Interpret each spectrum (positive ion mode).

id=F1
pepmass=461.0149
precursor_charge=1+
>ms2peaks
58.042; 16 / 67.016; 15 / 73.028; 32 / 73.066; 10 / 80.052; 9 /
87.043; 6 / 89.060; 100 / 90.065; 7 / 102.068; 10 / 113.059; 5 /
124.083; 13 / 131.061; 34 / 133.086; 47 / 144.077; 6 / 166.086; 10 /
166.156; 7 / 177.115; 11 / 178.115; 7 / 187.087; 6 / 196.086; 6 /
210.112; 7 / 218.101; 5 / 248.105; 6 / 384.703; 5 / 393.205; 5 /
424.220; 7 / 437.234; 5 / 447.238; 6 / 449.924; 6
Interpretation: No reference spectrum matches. No formula scored well. Retention 12.7 min.

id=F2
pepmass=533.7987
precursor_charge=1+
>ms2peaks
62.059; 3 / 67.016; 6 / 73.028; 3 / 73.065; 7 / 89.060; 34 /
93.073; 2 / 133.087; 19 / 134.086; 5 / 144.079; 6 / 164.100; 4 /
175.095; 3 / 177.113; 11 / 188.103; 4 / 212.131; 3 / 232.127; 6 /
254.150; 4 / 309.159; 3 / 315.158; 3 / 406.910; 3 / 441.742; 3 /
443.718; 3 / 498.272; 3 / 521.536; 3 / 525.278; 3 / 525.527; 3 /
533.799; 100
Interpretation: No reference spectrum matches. No formula scored well. Retention 12.9 min.

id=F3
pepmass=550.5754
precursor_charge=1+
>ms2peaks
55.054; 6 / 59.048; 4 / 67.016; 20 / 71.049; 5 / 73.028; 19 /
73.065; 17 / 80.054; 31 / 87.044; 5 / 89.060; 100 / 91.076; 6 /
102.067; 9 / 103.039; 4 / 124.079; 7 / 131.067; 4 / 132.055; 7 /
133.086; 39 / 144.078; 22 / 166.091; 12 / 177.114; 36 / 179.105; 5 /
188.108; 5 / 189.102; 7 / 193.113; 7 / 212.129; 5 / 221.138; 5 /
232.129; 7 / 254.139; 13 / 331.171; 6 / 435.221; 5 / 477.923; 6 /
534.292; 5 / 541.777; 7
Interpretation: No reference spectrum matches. No formula scored well. Retention 13.1 min.

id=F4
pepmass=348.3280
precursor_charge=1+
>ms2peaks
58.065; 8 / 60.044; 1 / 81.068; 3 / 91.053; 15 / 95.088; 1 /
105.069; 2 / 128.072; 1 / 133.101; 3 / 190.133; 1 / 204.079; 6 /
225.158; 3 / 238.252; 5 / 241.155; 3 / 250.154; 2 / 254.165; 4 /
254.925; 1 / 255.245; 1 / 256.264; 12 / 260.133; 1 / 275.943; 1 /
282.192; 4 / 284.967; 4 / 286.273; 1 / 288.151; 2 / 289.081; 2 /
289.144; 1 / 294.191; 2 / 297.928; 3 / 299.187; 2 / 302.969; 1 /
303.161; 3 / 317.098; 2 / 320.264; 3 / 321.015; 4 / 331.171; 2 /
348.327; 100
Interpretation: Best ion formula, uncertain: C23H42NO+. Retention 13.2 min.

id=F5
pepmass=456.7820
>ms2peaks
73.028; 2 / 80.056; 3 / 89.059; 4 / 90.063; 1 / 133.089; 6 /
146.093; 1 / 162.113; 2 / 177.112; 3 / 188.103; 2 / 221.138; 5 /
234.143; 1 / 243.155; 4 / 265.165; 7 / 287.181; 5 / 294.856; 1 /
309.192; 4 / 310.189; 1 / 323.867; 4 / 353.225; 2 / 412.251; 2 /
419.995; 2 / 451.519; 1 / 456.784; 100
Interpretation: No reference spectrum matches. No formula scored well. Retention 12.7 min.

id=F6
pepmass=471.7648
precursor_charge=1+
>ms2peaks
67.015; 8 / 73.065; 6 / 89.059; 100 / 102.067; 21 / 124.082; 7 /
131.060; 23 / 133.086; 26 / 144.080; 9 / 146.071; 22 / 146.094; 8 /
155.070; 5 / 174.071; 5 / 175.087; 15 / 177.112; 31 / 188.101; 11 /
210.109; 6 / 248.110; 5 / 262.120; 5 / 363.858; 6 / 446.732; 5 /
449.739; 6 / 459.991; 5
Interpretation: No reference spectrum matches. No formula scored well. Retention 12.7 min.

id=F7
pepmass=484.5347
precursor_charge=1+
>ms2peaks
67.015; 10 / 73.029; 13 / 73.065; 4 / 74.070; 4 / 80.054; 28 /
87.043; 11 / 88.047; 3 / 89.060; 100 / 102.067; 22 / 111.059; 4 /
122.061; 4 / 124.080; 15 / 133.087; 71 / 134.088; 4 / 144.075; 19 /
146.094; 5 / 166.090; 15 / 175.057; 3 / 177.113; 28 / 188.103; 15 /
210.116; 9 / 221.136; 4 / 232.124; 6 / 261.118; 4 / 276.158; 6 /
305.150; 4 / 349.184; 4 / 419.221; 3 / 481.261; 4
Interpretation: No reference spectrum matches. No formula scored well. Retention 12.8 min.

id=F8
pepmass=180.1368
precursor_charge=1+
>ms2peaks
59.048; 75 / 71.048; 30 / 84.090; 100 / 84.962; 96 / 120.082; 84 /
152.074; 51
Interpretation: Ion formula C9H19NNaO+; adduct and structure open. This ion alone may not settle the call. Some main peaks are unassigned, so the spectrum may be mixed. Retention 13.0 min.

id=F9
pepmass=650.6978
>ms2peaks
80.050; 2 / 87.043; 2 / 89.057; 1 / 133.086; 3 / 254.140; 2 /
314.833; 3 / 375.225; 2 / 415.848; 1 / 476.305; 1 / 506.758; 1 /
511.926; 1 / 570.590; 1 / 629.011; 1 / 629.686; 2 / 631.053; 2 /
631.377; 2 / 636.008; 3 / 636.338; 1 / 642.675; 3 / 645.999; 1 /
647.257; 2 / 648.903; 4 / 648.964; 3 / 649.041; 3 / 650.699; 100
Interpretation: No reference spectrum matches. No formula scored well. Retention 12.8 min.

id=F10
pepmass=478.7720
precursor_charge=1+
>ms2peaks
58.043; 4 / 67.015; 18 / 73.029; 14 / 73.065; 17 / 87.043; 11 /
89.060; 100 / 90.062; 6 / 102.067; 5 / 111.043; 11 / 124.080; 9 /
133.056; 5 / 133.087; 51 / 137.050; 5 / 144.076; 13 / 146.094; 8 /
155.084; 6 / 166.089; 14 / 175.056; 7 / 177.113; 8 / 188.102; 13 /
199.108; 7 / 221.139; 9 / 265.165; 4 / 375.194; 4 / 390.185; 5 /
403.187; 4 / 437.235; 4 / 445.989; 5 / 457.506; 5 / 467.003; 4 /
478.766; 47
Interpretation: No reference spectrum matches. No formula scored well. Retention 12.7 min.

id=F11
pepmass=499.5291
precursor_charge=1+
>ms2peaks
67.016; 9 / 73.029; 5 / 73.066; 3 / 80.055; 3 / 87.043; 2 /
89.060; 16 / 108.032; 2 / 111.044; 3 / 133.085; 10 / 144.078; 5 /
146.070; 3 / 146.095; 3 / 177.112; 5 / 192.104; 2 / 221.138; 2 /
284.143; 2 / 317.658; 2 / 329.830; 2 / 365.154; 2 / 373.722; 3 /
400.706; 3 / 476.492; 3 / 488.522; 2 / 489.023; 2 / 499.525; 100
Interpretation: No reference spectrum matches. No formula scored well. Retention 12.8 min.

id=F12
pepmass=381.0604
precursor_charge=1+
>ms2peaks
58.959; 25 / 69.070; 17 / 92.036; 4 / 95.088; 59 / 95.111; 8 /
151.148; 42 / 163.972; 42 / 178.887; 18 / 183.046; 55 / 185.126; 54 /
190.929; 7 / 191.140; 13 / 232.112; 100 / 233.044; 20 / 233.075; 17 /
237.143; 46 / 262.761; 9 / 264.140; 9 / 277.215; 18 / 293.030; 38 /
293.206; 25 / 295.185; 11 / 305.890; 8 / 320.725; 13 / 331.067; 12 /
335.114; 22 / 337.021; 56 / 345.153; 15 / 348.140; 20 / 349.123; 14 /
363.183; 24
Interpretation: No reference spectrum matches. No formula scored well. Retention 13.0 min.

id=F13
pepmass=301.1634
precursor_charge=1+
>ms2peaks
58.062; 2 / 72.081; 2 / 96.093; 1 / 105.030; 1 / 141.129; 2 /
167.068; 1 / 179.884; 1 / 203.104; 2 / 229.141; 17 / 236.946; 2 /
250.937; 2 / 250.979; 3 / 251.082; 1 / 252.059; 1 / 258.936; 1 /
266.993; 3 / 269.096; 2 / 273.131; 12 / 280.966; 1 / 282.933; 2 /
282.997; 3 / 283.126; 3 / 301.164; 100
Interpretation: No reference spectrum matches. No formula scored well. Neutral losses: C2H4 to 273.131. Retention 13.1 min.

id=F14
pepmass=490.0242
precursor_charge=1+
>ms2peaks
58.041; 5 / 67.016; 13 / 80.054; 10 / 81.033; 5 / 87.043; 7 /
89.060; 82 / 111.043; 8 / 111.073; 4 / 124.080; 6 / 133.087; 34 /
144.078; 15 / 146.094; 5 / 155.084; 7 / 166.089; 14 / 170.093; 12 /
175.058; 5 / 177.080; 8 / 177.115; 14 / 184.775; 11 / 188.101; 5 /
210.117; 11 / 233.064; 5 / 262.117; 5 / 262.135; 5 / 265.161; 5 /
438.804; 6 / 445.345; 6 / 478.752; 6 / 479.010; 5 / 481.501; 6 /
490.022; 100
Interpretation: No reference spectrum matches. No formula scored well. Retention 12.8 min.

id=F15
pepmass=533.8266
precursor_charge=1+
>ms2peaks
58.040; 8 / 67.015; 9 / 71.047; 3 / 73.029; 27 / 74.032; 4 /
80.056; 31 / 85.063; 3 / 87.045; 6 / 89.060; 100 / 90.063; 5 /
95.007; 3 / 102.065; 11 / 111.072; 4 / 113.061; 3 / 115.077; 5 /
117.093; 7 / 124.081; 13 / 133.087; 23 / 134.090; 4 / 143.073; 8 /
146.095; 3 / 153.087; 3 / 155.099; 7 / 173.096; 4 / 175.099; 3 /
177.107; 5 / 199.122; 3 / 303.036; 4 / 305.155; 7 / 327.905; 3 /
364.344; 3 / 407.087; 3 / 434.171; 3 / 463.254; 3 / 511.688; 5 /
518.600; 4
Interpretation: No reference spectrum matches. No formula scored well. Retention 13.1 min.

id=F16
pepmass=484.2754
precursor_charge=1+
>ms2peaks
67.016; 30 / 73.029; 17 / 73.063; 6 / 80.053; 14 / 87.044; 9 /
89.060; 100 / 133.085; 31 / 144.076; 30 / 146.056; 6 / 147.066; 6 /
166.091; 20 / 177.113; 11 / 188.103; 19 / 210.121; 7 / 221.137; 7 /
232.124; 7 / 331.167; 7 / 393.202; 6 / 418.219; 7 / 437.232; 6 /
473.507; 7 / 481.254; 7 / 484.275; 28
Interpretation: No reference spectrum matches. No formula scored well. Retention 12.7 min.

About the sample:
Species: Mus musculus
MS platform: 6545 Q-TOF LC/MS
Study design: Bronchoalveolar lavage fluid from mice with or without induced acute respiratory distress syndrome (ARDS) was profiled by untargeted metabolomics. ARDS mice were treated with engineered extracellular vesicles carrying IL10 or IL4, compared with LPS-only and sham groups and healthy controls.
This injection: extract: chloroform-methanol-water (1:3:1); treatment: untreated; health: healthy; material: bronchoalveolar lavage fluid; latitude and longitude as deposited: 40.00 N, 83.02 W
Study: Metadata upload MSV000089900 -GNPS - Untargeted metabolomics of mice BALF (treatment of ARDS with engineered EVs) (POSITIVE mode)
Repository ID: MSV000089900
